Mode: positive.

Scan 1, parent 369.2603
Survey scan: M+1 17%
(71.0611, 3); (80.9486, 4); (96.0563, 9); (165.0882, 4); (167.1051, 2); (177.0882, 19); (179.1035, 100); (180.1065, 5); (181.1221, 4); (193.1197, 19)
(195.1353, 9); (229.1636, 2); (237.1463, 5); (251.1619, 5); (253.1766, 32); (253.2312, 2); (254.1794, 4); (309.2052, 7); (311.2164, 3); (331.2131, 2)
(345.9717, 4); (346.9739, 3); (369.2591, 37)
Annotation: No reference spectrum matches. No formula scored well. Retention time: 440 s. Collision energy 40.

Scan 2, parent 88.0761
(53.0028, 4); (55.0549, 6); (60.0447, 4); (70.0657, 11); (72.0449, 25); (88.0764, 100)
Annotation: Likely formula C4H9NO ([M+H]+, ion C4H10NO+). The spectrum may be mixed. Retention time: 440 s. Collision energy 40.
Peaks: 60.0447 C2H6NO+ (loss of C2H4); 70.0657 C4H8N+ (loss of H2O); 72.0449 C3H6NO+ (loss of CH4); 88.0764 C4H10NO+ (precursor)
Candidates for C4H9NO [M+H]+, with the chance of each: 0.18 Butyramide, CCCC(N)=O; 0.15 Dimethylacetamide, CC(=O)N(C)C; 0.06 Isobutyramide, CC(C)C(N)=O; 0.06 3-aminobut-3-en-1-ol, C=C(N)CCO; 0.55 not listed

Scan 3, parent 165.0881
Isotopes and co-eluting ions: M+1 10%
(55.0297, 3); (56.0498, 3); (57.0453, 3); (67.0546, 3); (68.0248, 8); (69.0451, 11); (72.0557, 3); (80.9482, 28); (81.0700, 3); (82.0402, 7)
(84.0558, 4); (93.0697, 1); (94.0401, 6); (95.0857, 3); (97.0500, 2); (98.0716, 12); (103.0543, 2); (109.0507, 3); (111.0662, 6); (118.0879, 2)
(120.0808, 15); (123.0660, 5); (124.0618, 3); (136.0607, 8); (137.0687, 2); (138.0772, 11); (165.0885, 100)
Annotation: Best ion formula, uncertain: C6H9N6+. This spectrum alone may not be enough to confirm it. Retention time: 439 s. Collision energy 40.
Peaks: 55.0297 C2H3N2+ (loss of C4H6N4); 56.0498 C3H6N+ (loss of C3H3N5); 57.0453 C2H5N2+ (loss of C4H4N4); 69.0451 C3H5N2+ (loss of C3H4N4); 82.0402 C3H4N3+ (loss of C3H5N3); 84.0558 C3H6N3+ (loss of C3H3N3); 94.0401 C4H4N3+ (loss of C2H5N3); 98.0716 C4H8N3+ (loss of C2HN3); 109.0507 C4H5N4+ (loss of C2H4N2); 111.0662 C4H7N4+ (loss of C2H2N2); 123.0660 C5H7N4+ (loss of CH2N2); 138.0772 C5H8N5+ (loss of HCN); 165.0885 C6H9N6+ (precursor)

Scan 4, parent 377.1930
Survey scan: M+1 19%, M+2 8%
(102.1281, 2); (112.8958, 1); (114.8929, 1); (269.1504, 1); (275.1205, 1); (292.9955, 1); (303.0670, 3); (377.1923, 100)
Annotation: The ion is C16H34KO7+. Another ion of the same compound would help confirm this. Retention time: 440 s. Collision energy 40.

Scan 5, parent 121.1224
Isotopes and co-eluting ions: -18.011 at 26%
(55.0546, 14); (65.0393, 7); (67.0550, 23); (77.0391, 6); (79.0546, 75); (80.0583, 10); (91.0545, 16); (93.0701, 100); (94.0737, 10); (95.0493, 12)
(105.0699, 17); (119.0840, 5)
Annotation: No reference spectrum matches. No formula scored well. Retention time: 441 s. Collision energy 40.

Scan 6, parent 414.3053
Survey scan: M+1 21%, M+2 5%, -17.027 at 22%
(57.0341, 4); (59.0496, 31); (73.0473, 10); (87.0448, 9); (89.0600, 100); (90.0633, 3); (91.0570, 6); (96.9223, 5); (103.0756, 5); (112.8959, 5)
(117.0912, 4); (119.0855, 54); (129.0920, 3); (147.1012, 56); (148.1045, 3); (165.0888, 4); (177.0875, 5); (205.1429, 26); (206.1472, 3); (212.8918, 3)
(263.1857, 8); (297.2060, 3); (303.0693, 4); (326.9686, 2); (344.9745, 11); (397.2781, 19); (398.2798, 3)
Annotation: Likely formula C19H40O8 ([M+NH4]+, ion C19H44NO8+). Retention time: 440 s. Collision energy 40.
Peaks: 59.0496 C3H7O+; 87.0448 C4H7O2+; 89.0600 C4H9O2+; 103.0756 C5H11O2+; 119.0855 C9H11+; 147.1012 C7H15O3+; 205.1429 C10H21O4+

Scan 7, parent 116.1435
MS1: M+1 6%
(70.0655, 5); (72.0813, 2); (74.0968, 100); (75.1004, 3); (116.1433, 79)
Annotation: Likely formula C7H17N ([M+H]+, ion C7H18N+). Retention time: 441 s. Collision energy 40.
Peaks: 74.0968 C4H12N+ (loss of C3H6); 116.1433 C7H18N+ (precursor)
Candidates for C7H17N [M+H]+, with the chance of each: 0.17 Butylisopropylamine, CCCCNC(C)C; 0.03 methanidyl(dipropyl)azanium, [CH2-][NH+](CCC)CCC; 0.80 not listed

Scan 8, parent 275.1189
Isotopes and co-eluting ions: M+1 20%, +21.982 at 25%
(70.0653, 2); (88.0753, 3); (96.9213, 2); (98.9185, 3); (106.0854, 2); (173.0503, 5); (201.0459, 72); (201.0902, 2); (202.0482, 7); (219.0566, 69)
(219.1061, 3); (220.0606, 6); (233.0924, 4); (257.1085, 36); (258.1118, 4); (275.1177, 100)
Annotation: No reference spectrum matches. Ranked ion formulas (unconfirmed): C16H20O2P+ (45% of fragment height). Top candidate: [M+H]+ of C16H19O2P. Losses from the precursor: H2O to 257.1085, C4H8 to 219.0566. Retention time: 441 s. Collision energy 40.

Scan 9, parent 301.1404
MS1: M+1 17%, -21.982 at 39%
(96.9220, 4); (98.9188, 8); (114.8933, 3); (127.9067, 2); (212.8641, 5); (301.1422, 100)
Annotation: Best ion formula, uncertain: C16H22NaO4+. Retention time: 439 s. Collision energy 40.

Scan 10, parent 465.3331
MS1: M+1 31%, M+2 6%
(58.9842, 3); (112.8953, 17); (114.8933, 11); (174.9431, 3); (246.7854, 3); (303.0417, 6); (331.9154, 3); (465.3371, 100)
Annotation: The ion is C26H50KO4+. Another ion of the same compound would help confirm this. Retention time: 441 s. Collision energy 40.

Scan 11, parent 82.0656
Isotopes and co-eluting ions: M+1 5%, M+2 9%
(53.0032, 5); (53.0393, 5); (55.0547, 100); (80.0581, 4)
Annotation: Best ion formula, uncertain: C5H8N+. Retention time: 440 s. Collision energy 40.
Peaks: 53.0393 C4H5+ (loss of CH3N); 55.0547 C4H7+ (loss of HCN)

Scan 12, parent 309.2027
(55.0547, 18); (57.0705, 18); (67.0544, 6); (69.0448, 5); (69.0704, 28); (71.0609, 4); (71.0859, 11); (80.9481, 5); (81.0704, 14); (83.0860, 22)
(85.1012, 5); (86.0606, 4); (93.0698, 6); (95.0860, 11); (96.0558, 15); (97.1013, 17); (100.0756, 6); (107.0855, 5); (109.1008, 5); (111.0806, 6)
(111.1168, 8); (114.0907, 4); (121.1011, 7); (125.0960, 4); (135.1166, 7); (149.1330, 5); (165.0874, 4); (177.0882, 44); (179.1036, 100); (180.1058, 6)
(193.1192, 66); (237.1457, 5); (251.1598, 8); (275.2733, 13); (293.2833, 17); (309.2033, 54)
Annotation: Best ion formula, uncertain: C16H30NaO4+. This spectrum alone may not be enough to confirm it. Retention time: 440 s. Collision energy 40.
Peaks: 55.0547 C4H7+; 57.0705 C4H9+; 67.0544 C5H7+; 69.0704 C5H9+; 71.0859 C5H11+; 81.0704 C6H9+; 83.0860 C6H11+; 85.1012 C6H13+; 93.0698 C7H9+; 95.0860 C7H11+; 97.1013 C7H13+; 107.0855 C8H11+; 109.1008 C8H13+; 111.0806 C7H11O+ (loss of C9H19NaO3); 111.1168 C8H15+ (loss of C8H15NaO4); 121.1011 C9H13+ (loss of C7H17NaO4); 125.0960 C8H13O+ (loss of C8H17NaO3); 135.1166 C10H15+ (loss of C6H15NaO4); 149.1330 C11H17+ (loss of C5H13NaO4); 177.0882 C9H14NaO2+ (loss of C7H16O2); 179.1036 C9H16NaO2+ (loss of C7H14O2); 193.1192 C10H18NaO2+ (loss of C6H12O2); 237.1457 C12H22NaO3+ (loss of C4H8O); 309.2033 C16H30NaO4+ (precursor)

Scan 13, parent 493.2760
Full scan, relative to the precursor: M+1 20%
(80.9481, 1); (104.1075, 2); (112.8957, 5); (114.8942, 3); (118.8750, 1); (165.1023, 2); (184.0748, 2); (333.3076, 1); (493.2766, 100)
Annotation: The ion is C22H46KO9+. Another ion of the same compound would help confirm this. Retention time: 440 s. Collision energy 40.

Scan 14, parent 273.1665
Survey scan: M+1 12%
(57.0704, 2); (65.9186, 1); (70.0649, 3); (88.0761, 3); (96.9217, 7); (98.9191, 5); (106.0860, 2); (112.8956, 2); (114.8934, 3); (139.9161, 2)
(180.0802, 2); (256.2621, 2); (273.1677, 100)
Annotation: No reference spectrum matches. No formula scored well. Small ions: 106.0860 C4H12NO2+, 70.0649 C4H8N+, 57.0704 C4H9+. Retention time: 440 s. Collision energy 40.

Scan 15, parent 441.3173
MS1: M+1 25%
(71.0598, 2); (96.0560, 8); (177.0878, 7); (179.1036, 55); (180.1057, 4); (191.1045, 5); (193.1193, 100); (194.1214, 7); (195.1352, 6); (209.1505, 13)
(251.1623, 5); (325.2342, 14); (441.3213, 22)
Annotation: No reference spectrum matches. Ranked ion formulas (unconfirmed): C21H41N6O4+ (84% of fragment height). Small ions: 96.0560 C4H6N3+. Retention time: 439 s. Collision energy 40.

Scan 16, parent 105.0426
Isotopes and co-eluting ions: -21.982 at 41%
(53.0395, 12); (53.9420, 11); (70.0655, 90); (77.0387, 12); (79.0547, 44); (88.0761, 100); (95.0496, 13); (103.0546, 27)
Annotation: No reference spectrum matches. No formula scored well. Retention time: 440 s. Collision energy 40.

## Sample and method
Source: Homo sapiens
MS platform: Thermo Q Exactive HF-X Orbitrap
Study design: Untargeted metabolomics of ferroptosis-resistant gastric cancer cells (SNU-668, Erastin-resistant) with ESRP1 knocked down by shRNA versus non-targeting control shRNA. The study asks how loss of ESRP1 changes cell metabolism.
This injection: method: positive ion mode; genotype: ESRP1 knockdown (shRNA); strain: SNU-668 Erastin-resistant; material: gastric cancer cells; treatment: Knockout
Title: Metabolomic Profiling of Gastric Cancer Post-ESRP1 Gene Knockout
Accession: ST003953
